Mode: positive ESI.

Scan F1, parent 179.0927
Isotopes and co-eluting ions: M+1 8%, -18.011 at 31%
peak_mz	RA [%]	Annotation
95.0609	4	C5H7N2+ (loss of C3H4N2O)
137.0823	100	C6H9N4+ (loss of C2H2O)
179.0929	41	C8H11N4O+ (precursor)
Assignment: C8H11N4O+; most likely C8H10N4O as [M+H]+. No structure assigned. tR 31 s. Energy setting: 20.

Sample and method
MS platform: Thermo Q Exactive HF hybrid Orbitrap
Run type: pooled QC
Sample: material: Phytoplankton
Title: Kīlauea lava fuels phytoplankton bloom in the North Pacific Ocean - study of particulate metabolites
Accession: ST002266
